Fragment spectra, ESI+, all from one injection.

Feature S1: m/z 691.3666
strong (>30%): 196.094 [C8H15NNaO3+] 357.178 [C18H26N2NaO4+]
medium (5-30%): 202.084 [C10H13NNaO2+] 358.182
weak (<5%): 197.098
Call: Tentative composition C36H52N4NaO8+. Class: Carboxylic acids and derivatives. Estimated probability 0.67. Retention 4.4 min.

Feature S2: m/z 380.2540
strong (>30%): 134.096 [C9H12N+] 180.102 [C10H14NO2+]
medium (5-30%): 86.096 [C5H12N+] 123.044 [C7H7O2+] 128.107 [C7H14NO+] 154.050 [C7H8NO3+] 172.097 [C8H14NO3+] 181.106 210.113 [C11H16NO3+] 317.184 339.191 345.205 363.217
weak (<5%): 107.086 151.073 156.102 327.195 344.193
Call: Tentative composition C20H34N3O4+. Estimated probability 0.56. Retention 4.4 min.

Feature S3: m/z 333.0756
strong (>30%): 333.076 [C20H13O5+ (precursor)]
medium (5-30%): 270.042 288.053 289.050 293.058 305.081 [C19H13O4+ loss of CO] 311.069
weak (<5%): 158.974 263.071 [C17H11O3+ loss of C3H2O2] 273.054 286.059 287.071 [C19H11O3+ loss of CH2O2] 290.053 291.065 [C18H11O4+ loss of C2H2O] 301.086 304.073 [C19H12O4+•] 306.084 315.065 [C20H11O4+ loss of H2O]
Call: The ion is C20H13O5+. A better scan would help confirm this. Estimated probability 0.96. Retention 4.4 min.
Ranked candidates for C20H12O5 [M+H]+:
- 1,4,9-trihydroxy-1,2-dihydroperylene-3,10-dione, O=c1ccc2c3c(c4ccc(O)c5c(=O)ccc2c45)C(O)CC(O)=c13, p=15%
- not listed, p=85%

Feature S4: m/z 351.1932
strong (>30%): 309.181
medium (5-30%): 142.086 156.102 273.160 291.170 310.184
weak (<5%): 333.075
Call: Small ions: 156.102 C8H14NO2+, 142.086 C7H12NO2+. Retention 4.4 min.

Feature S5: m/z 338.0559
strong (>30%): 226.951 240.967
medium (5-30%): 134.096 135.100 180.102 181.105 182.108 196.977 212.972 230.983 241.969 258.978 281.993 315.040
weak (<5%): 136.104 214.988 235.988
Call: Reads as inorganic or metal-containing ion. Estimated probability 0.80. Retention 4.5 min.

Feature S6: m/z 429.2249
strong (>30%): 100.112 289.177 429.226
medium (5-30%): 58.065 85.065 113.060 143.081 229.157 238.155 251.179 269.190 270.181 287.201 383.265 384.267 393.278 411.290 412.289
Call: The ion is C23H34NaO6+. A better scan would help confirm this. Retention 4.5 min.

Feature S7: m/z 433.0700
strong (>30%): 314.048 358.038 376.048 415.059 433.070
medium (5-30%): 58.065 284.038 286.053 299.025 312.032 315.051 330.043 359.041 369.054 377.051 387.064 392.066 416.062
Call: Likely iron adduct ion: FeC18H21N2O7+. Estimated probability 0.57. Retention 4.5 min.

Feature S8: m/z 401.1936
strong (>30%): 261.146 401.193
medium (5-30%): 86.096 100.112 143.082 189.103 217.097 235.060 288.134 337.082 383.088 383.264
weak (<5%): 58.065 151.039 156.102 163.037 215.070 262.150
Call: Small ions: 156.102 C8H14NO2+, 143.082 C6H11N2O2+, 100.112 C6H14N+, 86.096 C5H12N+, 58.065 C3H8N+. Formula candidates: C19H25N6O4+, score 0.13. Retention 4.5 min.

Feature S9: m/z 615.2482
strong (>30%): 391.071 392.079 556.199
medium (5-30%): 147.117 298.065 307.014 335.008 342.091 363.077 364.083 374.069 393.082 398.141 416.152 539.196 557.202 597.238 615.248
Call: Neutral losses: H2O to 597.238. Small ions: 147.117 C11H15+. Formula candidates: C30H39N4O8S+, score 0.22; C38H35N2O6+, score 0.17. Retention 4.5 min.

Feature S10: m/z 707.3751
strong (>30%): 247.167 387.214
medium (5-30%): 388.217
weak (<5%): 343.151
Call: Formula candidates: C39H56NaO10+, score 0.16. Retention 4.5 min.

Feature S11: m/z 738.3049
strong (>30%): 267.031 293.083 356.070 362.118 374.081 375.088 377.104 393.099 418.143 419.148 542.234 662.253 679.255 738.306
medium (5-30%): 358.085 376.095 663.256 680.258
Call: Formula candidates: C46H44NO8+, score 0.29. Retention 4.5 min.

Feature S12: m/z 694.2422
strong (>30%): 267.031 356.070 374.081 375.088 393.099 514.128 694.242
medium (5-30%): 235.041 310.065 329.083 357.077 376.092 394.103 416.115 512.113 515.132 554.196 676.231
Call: Neutral losses: H2O to 676.231. Formula candidates: C35H40N3O10S+, score 0.26. Retention 4.5 min.

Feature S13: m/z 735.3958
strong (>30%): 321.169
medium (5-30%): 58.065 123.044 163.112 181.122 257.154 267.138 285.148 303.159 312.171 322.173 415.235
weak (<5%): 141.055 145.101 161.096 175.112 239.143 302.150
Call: Small ions: 163.112 C11H15O+, 123.044 C7H7O2+, 58.065 C3H8N+. Formula candidates: C40H55N4O9+, score 0.10. Retention 4.5 min.

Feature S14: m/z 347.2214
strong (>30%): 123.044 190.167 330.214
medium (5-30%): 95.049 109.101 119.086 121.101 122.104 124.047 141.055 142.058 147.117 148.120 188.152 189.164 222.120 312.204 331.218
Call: The ion is C21H31O4+. Much of the strong signal is not assigned to this ion. Retention 4.5 min.

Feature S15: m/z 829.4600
strong (>30%): 58.065 [C3H8N+] 171.149 [C9H19N2O+] 199.144 [C10H19N2O2+] 312.171 [C18H22N3O2+] 415.234
medium (5-30%): 86.096 [C5H12N+] 132.081 [C9H10N+] 189.102 [C11H13N2O+] 217.097 [C12H13N2O2+] 238.155 [C12H20N3O2+] 256.181 [C16H22N3+] 302.150 [C16H20N3O3+] 313.174 330.181 [C18H24N3O3+] 358.212 [C20H28N3O3+] 416.237
weak (<5%): 115.087 [C5H11N2O+] 301.155 [C17H21N2O3+]
Call: Tentative composition C44H61N8O8+. Estimated probability 0.81. Retention 4.6 min.

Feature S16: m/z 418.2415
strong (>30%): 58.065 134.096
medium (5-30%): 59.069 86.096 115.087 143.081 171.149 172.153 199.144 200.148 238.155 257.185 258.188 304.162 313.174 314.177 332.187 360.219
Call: Small ions: 171.149 C9H19N2O+, 143.081 C6H11N2O2+, 134.096 C9H12N+, 115.087 C5H11N2O+, 86.096 C5H12N+, 58.065 C3H8N+. Retention 4.6 min.

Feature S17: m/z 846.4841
strong (>30%): 312.171 [C18H22N3O2+] 415.234
medium (5-30%): 171.149 [C9H19N2O+] 199.144 [C10H19N2O2+] 217.097 [C12H13N2O2+] 238.155 [C12H20N3O2+] 256.181 [C16H22N3+] 302.150 [C16H20N3O3+] 330.181 [C18H24N3O3+] 358.212 [C20H28N3O3+] 376.054 416.237 432.118 [C23H18N3O6+] 433.069
weak (<5%): 189.102 313.175 415.059 433.179
Call: Likely Tentoxin, CC(C)CC1NC(=O)C(C)N(C)C(=O)CNC(=O)C(=Cc2ccccc2)N(C)C1=O or a close isomer (C22H30N4O4, [2M+NH4]+). This ion alone may not settle the call. Estimated probability 0.77. Retention 4.6 min.

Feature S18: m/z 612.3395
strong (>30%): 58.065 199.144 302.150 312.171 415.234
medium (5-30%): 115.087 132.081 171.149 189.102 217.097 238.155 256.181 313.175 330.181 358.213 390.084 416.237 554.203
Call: Small ions: 171.149 C9H19N2O+, 132.081 C9H10N+, 115.087 C5H11N2O+, 58.065 C3H8N+. Formula candidates: C32H46N5O7+, score 0.13. Retention 4.6 min.

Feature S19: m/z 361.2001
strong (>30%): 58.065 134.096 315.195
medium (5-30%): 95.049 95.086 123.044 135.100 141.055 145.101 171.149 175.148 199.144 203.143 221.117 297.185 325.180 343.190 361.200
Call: The ion is C21H29O5+. Much of the strong signal is not assigned to this ion. Retention 4.6 min.

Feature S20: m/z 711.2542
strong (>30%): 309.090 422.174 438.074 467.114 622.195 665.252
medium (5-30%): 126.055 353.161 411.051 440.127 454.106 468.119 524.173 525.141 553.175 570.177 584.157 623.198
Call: Small ions: 126.055 C6H8NO2+. Formula candidates: C27H43N4O18+, score 0.22. Retention 4.6 min.

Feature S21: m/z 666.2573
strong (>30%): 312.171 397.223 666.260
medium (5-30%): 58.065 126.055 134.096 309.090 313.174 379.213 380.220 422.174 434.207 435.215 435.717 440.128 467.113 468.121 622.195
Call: Small ions: 134.096 C9H12N+, 126.055 C6H8NO2+, 58.065 C3H8N+. Retention 4.6 min.

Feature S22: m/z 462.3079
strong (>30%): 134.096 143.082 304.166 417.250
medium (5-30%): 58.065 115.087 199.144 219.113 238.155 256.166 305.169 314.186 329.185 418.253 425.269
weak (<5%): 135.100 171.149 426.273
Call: Neutral losses: C2H7N to 417.250. Small ions: 143.082 C6H11N2O2+, 134.096 C9H12N+, 115.087 C5H11N2O+, 58.065 C3H8N+. Formula candidates: C24H40N5O4+, score 0.11. Retention 4.6 min.

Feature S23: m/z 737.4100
strong (>30%): 134.096 321.169 [C18H25O5+] 417.249 [C21H37O8+]
medium (5-30%): 58.065 123.044 [C7H7O2+] 143.082 163.112 [C11H15O+] 181.122 [C11H17O2+] 219.113 238.155 257.153 [C17H21O2+] 267.138 [C18H19O2+] 285.149 [C18H21O3+] 286.152 303.159 [C18H23O4+] 304.165 322.173 418.253
Call: Tentative composition C39H61O13+. A better scan would help confirm this. Estimated probability 0.71. Retention 4.6 min.

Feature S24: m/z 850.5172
strong (>30%): 134.096 [C9H12N+] 417.249 437.216
medium (5-30%): 115.087 [C5H11N2O+] 143.082 [C6H11N2O2+] 219.113 [C12H15N2O2+] 238.155 [C12H20N3O2+] 256.166 [C12H22N3O3+] 304.166 [C16H22N3O3+] 329.186 [C19H25N2O3+] 378.051 418.253 434.113 [C26H16N3O4+] 435.214 [C23H27N6O3+] 435.717 436.222 [C25H30N3O4+] 436.724
weak (<5%): 435.120
Call: Ion C44H68N9O8+, likely [2M+NH4]+ of C22H32N4O4; structure open. This ion alone may not settle the call. Estimated probability 0.74. Retention 4.6 min.

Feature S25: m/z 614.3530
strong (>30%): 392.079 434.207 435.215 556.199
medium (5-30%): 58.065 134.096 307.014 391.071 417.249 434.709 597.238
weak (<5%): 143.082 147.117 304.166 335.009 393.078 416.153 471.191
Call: Small ions: 134.096 C9H12N+, 58.065 C3H8N+. Retention 4.7 min.

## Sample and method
Source: Alternaria
MS platform: Q Exactive
Study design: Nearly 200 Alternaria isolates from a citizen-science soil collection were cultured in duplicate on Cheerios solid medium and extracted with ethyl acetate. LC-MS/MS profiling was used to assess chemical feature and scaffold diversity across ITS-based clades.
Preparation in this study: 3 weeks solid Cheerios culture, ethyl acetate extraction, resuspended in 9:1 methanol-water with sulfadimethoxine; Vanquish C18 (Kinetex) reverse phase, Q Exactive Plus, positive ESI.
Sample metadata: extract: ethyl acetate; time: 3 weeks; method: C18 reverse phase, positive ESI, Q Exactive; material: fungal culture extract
Study: Chemical and Genetic Fungal Diversity
Accession: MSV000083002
